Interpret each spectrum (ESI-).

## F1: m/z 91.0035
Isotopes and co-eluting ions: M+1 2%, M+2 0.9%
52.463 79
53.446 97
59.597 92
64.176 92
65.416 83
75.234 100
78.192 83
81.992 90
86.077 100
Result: Likely inorganic or metal-containing ion. This scan alone may not settle the call. Observed at 9.8 min. Energy setting: 35.

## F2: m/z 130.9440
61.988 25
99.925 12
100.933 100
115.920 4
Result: Likely inorganic or metal-containing ion. Observed at 9.7 min. Energy setting: 35.

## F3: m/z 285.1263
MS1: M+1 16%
78.959 100 O3P-
285.126 4 C14H22O4P- precursor
Result: Likely formula C14H23O4P ([M-H]-, ion C14H22O4P-). This scan alone may not settle the call. Observed at 9.7 min. Energy setting: 35.
Structure candidates for C14H23O4P [M-H]-, most likely first: 10% (4-octylphenyl) dihydrogen phosphate, CCCCCCCCc1ccc(OP(=O)(O)O)cc1; 5% (2,4-ditert-butylphenyl) dihydrogen phosphate, CC(C)(C)c1ccc(OP(=O)(O)O)c(C(C)(C)C)c1; 85% not listed

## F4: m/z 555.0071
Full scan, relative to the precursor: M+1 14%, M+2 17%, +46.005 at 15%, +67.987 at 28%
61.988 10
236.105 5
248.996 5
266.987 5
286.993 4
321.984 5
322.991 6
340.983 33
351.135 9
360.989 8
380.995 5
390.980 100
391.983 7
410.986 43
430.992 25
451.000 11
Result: Likely inorganic or metal-containing ion. Observed at 9.5 min. Energy setting: 35.

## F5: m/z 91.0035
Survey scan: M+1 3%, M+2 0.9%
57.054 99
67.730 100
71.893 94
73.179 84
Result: Likely inorganic or metal-containing ion. This scan alone may not settle the call. Observed at 9.6 min. Energy setting: 35.

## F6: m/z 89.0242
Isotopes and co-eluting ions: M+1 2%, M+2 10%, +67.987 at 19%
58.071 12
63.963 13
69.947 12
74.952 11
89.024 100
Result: Ion formula probably C3H5O3-. May be an in-source fragment. Observed at 9.8 min. Energy setting: 35.

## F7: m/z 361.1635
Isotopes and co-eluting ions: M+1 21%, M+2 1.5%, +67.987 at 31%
71.013 8 C3H3O2-
89.024 8 C3H5O3-
92.995 6 C3H2NaO2-
112.985 8 C2H2NaO4-
136.089 7
192.115 9
193.159 20 C13H21O-
204.989 14
220.147 30 C14H20O2-•
221.155 99 C14H21O2-
222.158 6
236.105 100 C13H16O4-•
249.186 8 C16H25O2-
254.986 30
293.176 45 C17H25O4- loss of CHNaO2
320.978 23
340.984 13
361.163 8 C18H26NaO6- precursor
Result: Tentatively CC(C)(C)C1=CC(O)(CCC(=O)O)C=C(C(C)(C)C)C1=O (C17H26O4, [M-H+HCOONa]-). Another ion of the same compound would help confirm this. Observed at 9.6 min. Energy setting: 35.

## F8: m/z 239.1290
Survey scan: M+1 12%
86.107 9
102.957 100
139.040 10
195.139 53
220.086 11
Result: Ion formula probably C13H19O4-. Much of the strong signal is not assigned to this ion. Observed at 9.6 min. Energy setting: 35.

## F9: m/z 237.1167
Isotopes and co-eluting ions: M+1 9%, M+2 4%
50.898 9
59.074 8
73.893 8
77.109 7
96.960 100 HO4S-
170.035 8
204.171 8
237.117 41 C10H21O4S- precursor
Result: Likely formula C10H22O4S ([M-H]-, ion C10H21O4S-). Likely class: Organic sulfuric acids and derivatives. Observed at 9.7 min. Energy setting: 35.
Structure candidates for C10H22O4S [M-H]-, most likely first: 28% decyl hydrogen sulfate, CCCCCCCCCCOS(=O)(=O)O; 3% 3-propylheptyl hydrogen sulfate, CCCCC(CCC)CCOS(=O)(=O)O; 69% not listed

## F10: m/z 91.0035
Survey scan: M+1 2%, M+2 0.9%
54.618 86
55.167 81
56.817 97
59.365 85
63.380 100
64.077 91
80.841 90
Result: Likely inorganic or metal-containing ion. This scan alone may not settle the call. Observed at 9.7 min. Energy setting: 35.

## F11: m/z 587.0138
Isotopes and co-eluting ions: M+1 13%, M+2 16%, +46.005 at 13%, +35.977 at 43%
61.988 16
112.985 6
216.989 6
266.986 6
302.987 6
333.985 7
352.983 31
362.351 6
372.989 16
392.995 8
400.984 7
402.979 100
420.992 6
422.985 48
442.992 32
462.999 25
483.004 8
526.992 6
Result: Likely inorganic or metal-containing ion. Observed at 9.6 min. Energy setting: 35.

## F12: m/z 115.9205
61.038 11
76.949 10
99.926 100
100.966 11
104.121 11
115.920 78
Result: Likely inorganic or metal-containing ion. Observed at 9.8 min. Energy setting: 35.

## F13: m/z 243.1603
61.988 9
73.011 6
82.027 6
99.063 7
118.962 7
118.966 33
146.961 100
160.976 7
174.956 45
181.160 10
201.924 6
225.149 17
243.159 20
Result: [M-H]- of C13H24O4; probably Brassylic acid, O=C(O)CCCCCCCCCCCC(=O)O or a near isomer. Much of the strong signal is not assigned to this ion. The spectrum may be mixed. Observed at 9.7 min. Energy setting: 35.

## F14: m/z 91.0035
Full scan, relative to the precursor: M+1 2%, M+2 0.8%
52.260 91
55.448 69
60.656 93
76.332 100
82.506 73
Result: Likely inorganic or metal-containing ion. This scan alone may not settle the call. Observed at 9.5 min. Energy setting: 35.

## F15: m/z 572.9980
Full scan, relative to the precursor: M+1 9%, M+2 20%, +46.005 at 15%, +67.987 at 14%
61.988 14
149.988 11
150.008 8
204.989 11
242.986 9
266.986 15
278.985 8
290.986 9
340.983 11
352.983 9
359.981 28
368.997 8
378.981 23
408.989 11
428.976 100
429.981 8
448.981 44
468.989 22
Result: Likely inorganic or metal-containing ion. Observed at 9.7 min. Energy setting: 35.

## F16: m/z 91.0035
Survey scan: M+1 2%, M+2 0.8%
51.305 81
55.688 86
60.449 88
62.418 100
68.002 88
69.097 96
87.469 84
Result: Likely inorganic or metal-containing ion. This scan alone may not settle the call. Observed at 9.7 min. Energy setting: 35.

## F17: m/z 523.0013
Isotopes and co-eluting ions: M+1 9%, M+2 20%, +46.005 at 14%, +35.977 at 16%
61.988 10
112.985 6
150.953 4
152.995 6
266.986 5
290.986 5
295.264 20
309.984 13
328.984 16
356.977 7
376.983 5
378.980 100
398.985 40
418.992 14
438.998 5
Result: Likely inorganic or metal-containing ion. Observed at 9.6 min. Energy setting: 35.

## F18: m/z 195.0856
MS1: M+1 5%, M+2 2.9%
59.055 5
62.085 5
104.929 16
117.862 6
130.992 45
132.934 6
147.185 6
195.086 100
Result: The ion is C10H12NO3-. What was isolated is the M+1 isotope of that ion. Observed at 9.7 min. Energy setting: 35.

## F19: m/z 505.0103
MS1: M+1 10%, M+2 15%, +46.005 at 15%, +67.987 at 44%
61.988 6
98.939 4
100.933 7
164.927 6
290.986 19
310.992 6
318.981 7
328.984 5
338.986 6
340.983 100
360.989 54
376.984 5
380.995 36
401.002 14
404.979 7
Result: Likely inorganic or metal-containing ion. Observed at 9.5 min. Energy setting: 35.

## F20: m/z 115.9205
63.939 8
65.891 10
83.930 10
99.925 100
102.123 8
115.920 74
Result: Likely inorganic or metal-containing ion. Observed at 9.5 min. Energy setting: 35.

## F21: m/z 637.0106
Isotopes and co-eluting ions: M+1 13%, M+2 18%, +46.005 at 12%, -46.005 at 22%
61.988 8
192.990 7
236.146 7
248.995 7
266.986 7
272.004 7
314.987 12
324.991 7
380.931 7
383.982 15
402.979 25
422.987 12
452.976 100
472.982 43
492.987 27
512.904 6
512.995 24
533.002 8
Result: Likely inorganic or metal-containing ion. Observed at 9.7 min. Energy setting: 35.

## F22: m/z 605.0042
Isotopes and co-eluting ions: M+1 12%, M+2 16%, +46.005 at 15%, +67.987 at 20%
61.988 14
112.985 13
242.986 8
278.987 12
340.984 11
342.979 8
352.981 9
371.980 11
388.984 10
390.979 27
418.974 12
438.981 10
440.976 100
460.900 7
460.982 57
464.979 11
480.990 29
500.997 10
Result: Likely inorganic or metal-containing ion. Observed at 9.8 min. Energy setting: 35.

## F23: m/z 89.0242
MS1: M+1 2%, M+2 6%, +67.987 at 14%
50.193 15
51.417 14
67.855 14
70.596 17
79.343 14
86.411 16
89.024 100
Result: Ion formula probably C3H5O3-. May be an in-source fragment. Observed at 9.8 min. Energy setting: 35.

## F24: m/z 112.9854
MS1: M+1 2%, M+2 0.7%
68.996 100 CF3- loss of CO2
Result: [M-H]- of C2HF3O2, probably Trifluoroacetic acid, O=C(O)C(F)(F)F. Observed at 9.7 min. Energy setting: 35.
Structure candidates for C2HF3O2 [M-H]-, most likely first: 81% Trifluoroacetic acid, O=C(O)C(F)(F)F; 19% not listed

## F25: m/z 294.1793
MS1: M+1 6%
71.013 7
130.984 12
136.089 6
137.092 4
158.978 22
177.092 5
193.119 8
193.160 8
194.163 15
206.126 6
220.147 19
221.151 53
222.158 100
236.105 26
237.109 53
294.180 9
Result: The ion is C17H25O4-. What was isolated is the M+1 isotope of that ion. Observed at 9.6 min. Energy setting: 35.

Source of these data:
Organism or sample type: Vibrio cholerae
MS platform: Thermo Fusion Orbitrap
Study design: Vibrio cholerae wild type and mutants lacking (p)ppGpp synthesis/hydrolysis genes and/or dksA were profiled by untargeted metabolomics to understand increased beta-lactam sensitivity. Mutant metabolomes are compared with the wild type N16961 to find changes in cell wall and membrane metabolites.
Method: rp neg
Strain: N16961 background
Material: bacterial cells
Data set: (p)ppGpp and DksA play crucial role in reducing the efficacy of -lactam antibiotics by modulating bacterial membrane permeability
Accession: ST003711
